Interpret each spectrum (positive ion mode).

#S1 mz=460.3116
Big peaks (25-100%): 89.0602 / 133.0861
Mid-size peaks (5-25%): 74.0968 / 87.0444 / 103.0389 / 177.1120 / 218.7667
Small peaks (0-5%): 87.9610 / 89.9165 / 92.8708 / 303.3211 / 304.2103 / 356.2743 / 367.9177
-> Tentative composition C20H46NO10+. (p = 0.57). RT 3.1 min.
Possible structures for C20H42O10 [M+NH4]+ (probability): CC(C)(C)OOCCOCCOCCOCCOCCOCCOCCOCCO (in silico): 0.10 | PEG-10EO, CCOCCOCCOCCOCCOCCOCCOCCOCCOCCO: 0.04 | other: 0.86
Annotated peaks: m/z 87.0444 C4H7O2+ | m/z 89.0602 C4H9O2+ | m/z 103.0389 C4H7O3+ | m/z 133.0861 C6H13O3+ | m/z 177.1120 C8H17O4+

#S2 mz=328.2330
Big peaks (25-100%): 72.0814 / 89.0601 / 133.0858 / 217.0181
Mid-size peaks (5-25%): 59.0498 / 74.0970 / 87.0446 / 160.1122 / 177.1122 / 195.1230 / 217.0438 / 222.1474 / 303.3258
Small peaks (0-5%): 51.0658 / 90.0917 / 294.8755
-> Tentative composition C14H34NO7+. This ion alone may not settle the call. (p = 0.83). RT 3.2 min.
Annotated peaks: m/z 59.0498 C3H7O+ | m/z 87.0446 C4H7O2+ | m/z 89.0601 C4H9O2+ | m/z 133.0858 C6H13O3+ | m/z 160.1122 C11H14N+ | m/z 177.1122 C8H17O4+ | m/z 195.1230 C8H19O5+

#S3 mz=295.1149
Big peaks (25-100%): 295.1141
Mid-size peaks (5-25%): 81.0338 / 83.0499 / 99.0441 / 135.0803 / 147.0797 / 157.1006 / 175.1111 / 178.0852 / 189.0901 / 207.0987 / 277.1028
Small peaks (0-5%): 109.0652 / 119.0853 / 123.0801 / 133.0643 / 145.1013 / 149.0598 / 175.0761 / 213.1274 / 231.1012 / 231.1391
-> C13H20NaO6+; most likely C13H20O6 as [M+Na]+. No structure assigned. This ion alone may not settle the call. (p = 0.85). RT 3.2 min.
Annotated peaks: m/z 81.0338 C5H5O+ | m/z 83.0499 C5H7O+ | m/z 99.0441 C5H7O2+ | m/z 109.0652 C7H9O+ | m/z 119.0853 C9H11+ | m/z 123.0801 C8H11O+ | m/z 133.0643 C9H9O+ | m/z 135.0803 C9H11O+ | m/z 145.1013 C11H13+ | m/z 147.0797 C10H11O+ | m/z 149.0598 C9H9O2+ | m/z 157.1006 C12H13+ | m/z 175.0761 C11H11O2+ | m/z 175.1111 C12H15O+ | m/z 207.0987 C10H16NaO3+ (C3H4O3 lost) | m/z 295.1141 C13H20NaO6+ precursor

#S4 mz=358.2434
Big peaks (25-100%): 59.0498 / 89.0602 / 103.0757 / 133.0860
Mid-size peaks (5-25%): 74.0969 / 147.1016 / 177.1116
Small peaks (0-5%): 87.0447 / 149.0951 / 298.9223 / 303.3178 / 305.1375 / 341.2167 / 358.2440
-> [M+NH4]+ of C15H32O8, probably COCCOCCOCCOCCOCCOCCOCCO. (p = 0.78). RT 3.2 min.
Possible structures for C15H32O8 [M+NH4]+ (probability): COCCOCCOCCOCCOCCOCCOCCO: 0.78 | other: 0.22
Annotated peaks: m/z 59.0498 C3H7O+ | m/z 89.0602 C4H9O2+ | m/z 103.0757 C5H11O2+ | m/z 133.0860 C6H13O3+ | m/z 147.1016 C7H15O3+ | m/z 177.1116 C8H17O4+ | m/z 358.2440 C15H36NO8+ precursor

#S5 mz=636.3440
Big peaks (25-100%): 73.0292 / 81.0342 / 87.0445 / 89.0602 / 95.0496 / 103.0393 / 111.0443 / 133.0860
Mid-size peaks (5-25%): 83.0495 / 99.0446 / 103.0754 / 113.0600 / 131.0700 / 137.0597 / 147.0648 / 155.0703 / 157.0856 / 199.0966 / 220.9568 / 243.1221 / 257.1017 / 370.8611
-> C26H54NO16+; most likely C26H50O16 as [M+NH4]+. No structure assigned. (p = 0.78). RT 3.3 min.
Annotated peaks: m/z 73.0292 C3H5O2+ | m/z 81.0342 C5H5O+ | m/z 83.0495 C5H7O+ | m/z 87.0445 C4H7O2+ | m/z 89.0602 C4H9O2+ | m/z 95.0496 C6H7O+ | m/z 99.0446 C5H7O2+ | m/z 103.0393 C4H7O3+ | m/z 103.0754 C5H11O2+ | m/z 111.0443 C6H7O2+ | m/z 113.0600 C6H9O2+ | m/z 131.0700 C6H11O3+ | m/z 133.0860 C6H13O3+ | m/z 137.0597 C8H9O2+ | m/z 147.0648 C6H11O4+ | m/z 155.0703 C8H11O3+ | m/z 157.0856 C8H13O3+ | m/z 199.0966 C10H15O4+ | m/z 243.1221 C12H19O5+ | m/z 257.1017 C12H17O6+

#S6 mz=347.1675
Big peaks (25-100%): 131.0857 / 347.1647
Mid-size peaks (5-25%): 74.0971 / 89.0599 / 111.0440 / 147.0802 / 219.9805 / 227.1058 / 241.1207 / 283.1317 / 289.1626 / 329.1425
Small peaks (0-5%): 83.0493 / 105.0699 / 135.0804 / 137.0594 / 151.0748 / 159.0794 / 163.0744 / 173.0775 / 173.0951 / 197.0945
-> Small ions: 147.0802 C10H11O+, 135.0804 C9H11O+, 131.0857 C10H11+, 111.0440 C6H7O2+, 105.0699 C8H9+, 89.0599 C4H9O2+, 83.0493 C5H7O+. Formula: undetermined. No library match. RT 3.4 min.

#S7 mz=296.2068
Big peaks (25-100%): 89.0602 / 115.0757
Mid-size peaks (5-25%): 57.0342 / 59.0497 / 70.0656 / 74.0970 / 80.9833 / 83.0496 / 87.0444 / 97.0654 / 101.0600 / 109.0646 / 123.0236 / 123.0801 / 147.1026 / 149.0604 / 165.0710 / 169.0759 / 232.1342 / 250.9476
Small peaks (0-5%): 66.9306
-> Tentative composition C13H30NO6+. (p = 0.79). RT 3.4 min.
Annotated peaks: m/z 57.0342 C3H5O+ | m/z 59.0497 C3H7O+ | m/z 70.0656 C4H8N+ | m/z 74.0970 C4H12N+ | m/z 83.0496 C5H7O+ | m/z 87.0444 C4H7O2+ | m/z 89.0602 C4H9O2+ | m/z 97.0654 C6H9O+ | m/z 101.0600 C5H9O2+ | m/z 109.0646 C7H9O+ | m/z 115.0757 C6H11O2+ | m/z 123.0801 C8H11O+ | m/z 147.1026 C7H15O3+ | m/z 149.0604 C9H9O2+

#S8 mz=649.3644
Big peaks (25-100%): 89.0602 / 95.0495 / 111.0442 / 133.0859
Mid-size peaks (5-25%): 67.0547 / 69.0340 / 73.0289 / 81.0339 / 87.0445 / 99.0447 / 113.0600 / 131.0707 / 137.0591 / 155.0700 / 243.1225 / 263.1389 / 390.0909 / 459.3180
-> C28H57O16+; most likely C14H28O8 as [2M+H]+. No structure assigned. This ion alone may not settle the call. (p = 0.85). RT 3.4 min.
Annotated peaks: m/z 67.0547 C5H7+ | m/z 69.0340 C4H5O+ | m/z 73.0289 C3H5O2+ | m/z 81.0339 C5H5O+ | m/z 87.0445 C4H7O2+ | m/z 89.0602 C4H9O2+ | m/z 95.0495 C6H7O+ | m/z 99.0447 C5H7O2+ | m/z 111.0442 C6H7O2+ | m/z 113.0600 C6H9O2+ | m/z 131.0707 C6H11O3+ | m/z 133.0859 C6H13O3+ | m/z 137.0591 C8H9O2+ | m/z 155.0700 C8H11O3+ | m/z 243.1225 C12H19O5+

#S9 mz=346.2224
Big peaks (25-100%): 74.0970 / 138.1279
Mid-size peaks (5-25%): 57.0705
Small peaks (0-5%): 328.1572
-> Tentative composition C17H32NO6+. (p = 0.53). RT 3.4 min.
Annotated peaks: m/z 57.0705 C4H9+ | m/z 74.0970 C4H12N+ | m/z 138.1279 C9H16N+

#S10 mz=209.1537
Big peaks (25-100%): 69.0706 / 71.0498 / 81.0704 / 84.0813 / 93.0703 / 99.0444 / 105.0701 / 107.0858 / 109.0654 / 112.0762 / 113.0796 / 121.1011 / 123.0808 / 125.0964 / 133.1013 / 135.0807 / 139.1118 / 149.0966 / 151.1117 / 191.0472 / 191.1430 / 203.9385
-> Losses from the precursor: H2O to 191.1430. Small ions: 151.1117 C10H15O+, 149.0966 C10H13O+, 139.1118 C9H15O+, 135.0807 C9H11O+, 133.1013 C10H13+, 125.0964 C8H13O+, 123.0808 C8H11O+, 121.1011 C9H13+, 109.0654 C7H9O+, 107.0858 C8H11+, 105.0701 C8H9+, 99.0444 C5H7O2+, 93.0703 C7H9+, 81.0704 C6H9+. Formula: undetermined. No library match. RT 3.4 min.

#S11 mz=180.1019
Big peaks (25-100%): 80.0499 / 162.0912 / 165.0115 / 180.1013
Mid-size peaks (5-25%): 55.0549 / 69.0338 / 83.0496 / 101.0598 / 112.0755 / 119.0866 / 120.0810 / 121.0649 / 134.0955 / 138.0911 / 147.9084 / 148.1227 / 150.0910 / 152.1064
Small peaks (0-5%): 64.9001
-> C10H14NO2+; most likely C10H13NO2 as [M+H]+. No structure assigned. (p = 0.86). RT 3.5 min.
Annotated peaks: m/z 55.0549 C4H7+ | m/z 69.0338 C4H5O+ | m/z 80.0499 C5H6N+ | m/z 83.0496 C5H7O+ (C5H7NO lost) | m/z 101.0598 C5H9O2+ (C5H5N lost) | m/z 112.0755 C6H10NO+ (C4H4O lost) | m/z 119.0866 C9H11+ (CH3NO2 lost) | m/z 120.0810 C8H10N+ (C2H4O2 lost) | m/z 121.0649 C8H9O+ (C2H5NO lost) | m/z 138.0911 C8H12NO+ (C2H2O lost) | m/z 150.0910 C9H12NO+ (CH2O lost) | m/z 152.1064 C9H14NO+ (CO lost) | m/z 162.0912 C10H12NO+ (H2O lost) | m/z 180.1013 C10H14NO2+ precursor

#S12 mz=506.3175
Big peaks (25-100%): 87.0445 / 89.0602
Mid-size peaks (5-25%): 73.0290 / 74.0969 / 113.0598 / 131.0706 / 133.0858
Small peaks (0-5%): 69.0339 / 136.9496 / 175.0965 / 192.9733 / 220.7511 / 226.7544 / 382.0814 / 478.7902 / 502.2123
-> Tentative composition C21H48NO12+. (p = 0.69). RT 3.5 min.
Possible structures for C21H44O12 [M+NH4]+ (probability): OCCOCCOCC(COCCOCCO)(COCCOCCO)COCCOCCO: 0.10 | COC(O)COCCOCCOCCOCCOCCOCCOCCOCCOCCO: 0.05 | other: 0.85
Annotated peaks: m/z 73.0290 C3H5O2+ | m/z 87.0445 C4H7O2+ | m/z 89.0602 C4H9O2+ | m/z 113.0598 C6H9O2+ | m/z 131.0706 C6H11O3+ | m/z 133.0858 C6H13O3+ | m/z 175.0965 C8H15O4+

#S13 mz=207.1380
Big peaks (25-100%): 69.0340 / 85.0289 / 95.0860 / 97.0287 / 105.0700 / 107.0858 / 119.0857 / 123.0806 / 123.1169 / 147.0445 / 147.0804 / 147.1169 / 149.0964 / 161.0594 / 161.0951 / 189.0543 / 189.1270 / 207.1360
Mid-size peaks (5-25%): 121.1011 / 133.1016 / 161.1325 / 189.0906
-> Losses from the precursor: H2O to 189.1270, CH2O2 to 161.1325, C2H4O2 to 147.1169. Small ions: 161.1325 C12H17+, 149.0964 C10H13O+, 147.1169 C11H15+, 147.0804 C10H11O+, 133.1016 C10H13+, 123.1169 C9H15+, 123.0806 C8H11O+, 121.1011 C9H13+, 119.0857 C9H11+, 107.0858 C8H11+, 105.0700 C8H9+, 97.0287 C5H5O2+, 95.0860 C7H11+, 85.0289 C4H5O2+, 69.0340 C4H5O+. Formula: undetermined. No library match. RT 3.5 min.

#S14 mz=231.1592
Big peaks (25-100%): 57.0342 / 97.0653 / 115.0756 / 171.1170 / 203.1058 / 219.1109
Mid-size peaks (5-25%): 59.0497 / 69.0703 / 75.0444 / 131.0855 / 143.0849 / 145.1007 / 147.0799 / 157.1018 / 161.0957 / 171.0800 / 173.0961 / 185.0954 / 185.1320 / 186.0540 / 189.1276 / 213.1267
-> Tentative composition C12H23O4+. The call may need more than this one scan. (p = 0.83). RT 3.6 min.
Annotated peaks: m/z 57.0342 C3H5O+ | m/z 59.0497 C3H7O+ | m/z 69.0703 C5H9+ | m/z 75.0444 C3H7O2+ | m/z 97.0653 C6H9O+ | m/z 115.0756 C6H11O2+ | m/z 131.0855 C10H11+ | m/z 143.0849 C11H11+ (CH12O4 lost) | m/z 145.1007 C11H13+ (CH10O4 lost) | m/z 147.0799 C10H11O+ (C2H12O3 lost) | m/z 161.0957 C11H13O+ (CH10O3 lost)

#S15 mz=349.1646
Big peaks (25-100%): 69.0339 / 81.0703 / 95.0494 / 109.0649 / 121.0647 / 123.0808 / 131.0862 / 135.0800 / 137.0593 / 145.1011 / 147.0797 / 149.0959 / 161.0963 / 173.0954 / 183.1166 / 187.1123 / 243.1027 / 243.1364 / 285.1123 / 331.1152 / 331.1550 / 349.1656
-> C19H25O6+; most likely C19H24O6 as [M+H]+. No structure assigned. (p = 0.87). RT 3.6 min.
Possible structures for C19H24O6 [M+H]+ (probability): C=C(C)C1CC=C2C(=O)OC(CC3(C)CC(=O)C(CC(=O)C1)O3)C2O: 0.21 | Eremantholide A, CC1=CC2OC(=O)C3(C)C2C(CC2(C)OC1=CC2=O)OC3(O)C(C)C: 0.10 | Eurycomalactone, CC1=CC(=O)C(O)C2(C)C1CC(=O)C1(C)C3C(=O)OC(C3C)C(O)C12: 0.10 | C=C(C)C1CC(=O)CC2OC(C)(CC2=O)CC2C=C(C(=O)O2)C(O)C1: 0.07 | CC=CC1(O)OC2CC3(C)OC(=CC3=O)C(C)CC3OC(=O)C1(C)C32: 0.05 | other: 0.47
Annotated peaks: m/z 69.0339 C4H5O+ | m/z 81.0703 C6H9+ | m/z 95.0494 C6H7O+ | m/z 109.0649 C7H9O+ | m/z 121.0647 C8H9O+ | m/z 123.0808 C8H11O+ | m/z 131.0862 C10H11+ | m/z 135.0800 C9H11O+ | m/z 137.0593 C8H9O2+ | m/z 145.1011 C11H13+ | m/z 147.0797 C10H11O+ | m/z 149.0959 C10H13O+ | m/z 161.0963 C11H13O+ | m/z 173.0954 C12H13O+ | m/z 183.1166 C14H15+ | m/z 187.1123 C13H15O+ | m/z 243.1027 C15H15O3+ | m/z 285.1123 C17H17O4+ (C2H8O2 lost) | m/z 331.1550 C19H23O5+ (H2O lost) | m/z 349.1656 C19H25O6+ precursor

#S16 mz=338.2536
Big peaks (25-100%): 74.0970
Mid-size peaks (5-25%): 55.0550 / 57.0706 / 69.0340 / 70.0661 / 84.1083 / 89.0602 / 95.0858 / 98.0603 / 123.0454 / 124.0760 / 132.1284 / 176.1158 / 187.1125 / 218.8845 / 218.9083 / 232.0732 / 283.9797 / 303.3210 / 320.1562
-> Small ions: 124.0760 C7H10NO+, 98.0603 C5H8NO+, 95.0858 C7H11+, 89.0602 C4H9O2+, 74.0970 C4H12N+, 69.0340 C4H5O+. Ranked ion formulas (unconfirmed): C16H36NO6+ (score 0.30, explains 37%). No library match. RT 3.8 min.

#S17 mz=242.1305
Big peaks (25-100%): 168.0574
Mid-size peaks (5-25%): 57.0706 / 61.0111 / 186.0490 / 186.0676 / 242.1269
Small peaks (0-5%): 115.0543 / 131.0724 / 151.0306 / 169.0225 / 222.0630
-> [M+H]+ of C13H20ClNO; best candidate, uncertain: threo-Dihydrobupropion, CC(NC(C)(C)C)C(O)c1cccc(Cl)c1. (p = 0.68). RT 3.8 min.
Possible structures for C13H20ClNO [M+H]+ (probability): threo-Dihydrobupropion, CC(NC(C)(C)C)C(O)c1cccc(Cl)c1: 0.68 | other: 0.32
Annotated peaks: m/z 57.0706 C4H9+ | m/z 168.0574 C9H11ClN+ (C4H10O lost) | m/z 186.0676 C9H13ClNO+ (C4H8 lost)

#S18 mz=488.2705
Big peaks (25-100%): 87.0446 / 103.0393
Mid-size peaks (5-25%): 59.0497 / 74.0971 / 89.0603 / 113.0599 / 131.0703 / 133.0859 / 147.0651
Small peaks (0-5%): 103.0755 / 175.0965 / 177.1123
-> C20H42NO12+; most likely C20H38O12 as [M+NH4]+. No structure assigned. (p = 0.86). RT 3.9 min.
Possible structures for C20H38O12 [M+NH4]+ (probability): CCOC(=O)COCCOCCOCCOCCOCCOCCOCCOCC(=O)O (in silico): 0.15 | COC(=O)CCOCCOCCOCCOCCOCCOCCOCCOCC(=O)O: 0.13 | COC(=O)COCCOCCOCCOCCOCCOCCOCCOCC(=O)OC: 0.04 | CC(=O)OCCOCCOCCOCCOCCOCCOCCOCCOCC(=O)O: 0.03 | other: 0.65
Annotated peaks: m/z 59.0497 C3H7O+ | m/z 87.0446 C4H7O2+ | m/z 89.0603 C4H9O2+ | m/z 103.0393 C4H7O3+ | m/z 103.0755 C5H11O2+ | m/z 113.0599 C6H9O2+ | m/z 131.0703 C6H11O3+ | m/z 133.0859 C6H13O3+ | m/z 147.0651 C6H11O4+

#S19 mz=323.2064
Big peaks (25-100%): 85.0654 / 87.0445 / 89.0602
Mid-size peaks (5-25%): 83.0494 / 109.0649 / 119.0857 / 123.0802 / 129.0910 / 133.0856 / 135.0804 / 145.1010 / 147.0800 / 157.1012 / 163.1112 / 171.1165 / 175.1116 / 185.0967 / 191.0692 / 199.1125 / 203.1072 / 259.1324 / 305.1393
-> Tentative composition C15H31O7+. (p = 0.59). RT 4.0 min.
Annotated peaks: m/z 83.0494 C5H7O+ | m/z 85.0654 C5H9O+ | m/z 87.0445 C4H7O2+ | m/z 89.0602 C4H9O2+ | m/z 109.0649 C7H9O+ | m/z 119.0857 C9H11+ | m/z 123.0802 C8H11O+ | m/z 129.0910 C7H13O2+ | m/z 133.0856 C6H13O3+ | m/z 135.0804 C9H11O+ | m/z 145.1010 C11H13+ | m/z 147.0800 C10H11O+ | m/z 157.1012 C12H13+ | m/z 163.1112 C11H15O+ | m/z 171.1165 C13H15+ | m/z 175.1116 C12H15O+

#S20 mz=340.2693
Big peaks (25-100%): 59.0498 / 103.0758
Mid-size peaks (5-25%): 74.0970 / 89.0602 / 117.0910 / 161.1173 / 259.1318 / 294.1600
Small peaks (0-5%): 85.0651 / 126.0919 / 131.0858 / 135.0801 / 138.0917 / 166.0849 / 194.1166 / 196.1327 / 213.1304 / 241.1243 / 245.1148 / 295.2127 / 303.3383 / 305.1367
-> C16H38NO6+; most likely C16H34O6 as [M+NH4]+. No structure assigned. (p = 0.85). RT 4.0 min.
Annotated peaks: m/z 59.0498 C3H7O+ | m/z 89.0602 C4H9O2+ | m/z 103.0758 C5H11O2+ | m/z 117.0910 C6H13O2+ | m/z 161.1173 C8H17O3+

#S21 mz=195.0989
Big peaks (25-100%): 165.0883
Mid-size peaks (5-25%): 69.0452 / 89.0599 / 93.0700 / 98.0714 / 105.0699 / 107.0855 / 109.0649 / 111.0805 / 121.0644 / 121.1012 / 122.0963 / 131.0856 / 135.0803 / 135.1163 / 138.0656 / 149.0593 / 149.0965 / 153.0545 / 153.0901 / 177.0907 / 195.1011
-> C11H15O3+; most likely C11H14O3 as [M+H]+. No structure assigned. RT 4.1 min.

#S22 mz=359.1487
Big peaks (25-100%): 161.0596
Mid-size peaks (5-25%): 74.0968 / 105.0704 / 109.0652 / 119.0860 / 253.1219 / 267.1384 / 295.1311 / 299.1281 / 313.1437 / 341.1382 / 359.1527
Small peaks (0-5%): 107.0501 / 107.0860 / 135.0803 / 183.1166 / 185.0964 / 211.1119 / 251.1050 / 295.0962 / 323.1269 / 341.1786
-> C20H23O6+; most likely C20H22O6 as [M+H]+. No structure assigned. (p = 0.75). RT 4.1 min.
Possible structures for C20H22O6 [M+H]+ (probability): Triptonide, CC(C)C12OC1C1OC13C1(C)CCC4=C(COC4=O)C1CC1OC13C2=O: 0.40 | Columbin, CC12CC(c3ccoc3)OC(=O)C1CCC1(C)C2C2C=CC1(O)C(=O)O2: 0.09 | other: 0.51
Annotated peaks: m/z 105.0704 C8H9+ | m/z 107.0501 C7H7O+ | m/z 107.0860 C8H11+ | m/z 109.0652 C7H9O+ | m/z 119.0860 C9H11+ | m/z 135.0803 C9H11O+ | m/z 161.0596 C10H9O2+ | m/z 183.1166 C14H15+ | m/z 185.0964 C13H13O+ | m/z 211.1119 C15H15O+ | m/z 253.1219 C17H17O2+ | m/z 267.1384 C18H19O2+ (C2H4O4 lost) | m/z 295.0962 C18H15O4+ (C2H8O2 lost) | m/z 299.1281 C18H19O4+ (C2H4O2 lost) | m/z 313.1437 C19H21O4+ (CH2O2 lost) | m/z 341.1382 C20H21O5+ (H2O lost) | m/z 359.1527 C20H23O6+ precursor

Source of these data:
Source given for the study: environmental samples
Mass spectrometer: Q Exactive HF
Preparation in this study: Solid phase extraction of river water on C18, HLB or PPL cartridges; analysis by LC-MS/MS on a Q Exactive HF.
Extract: PPL solid phase extraction
Material: river water dissolved organic matter
Data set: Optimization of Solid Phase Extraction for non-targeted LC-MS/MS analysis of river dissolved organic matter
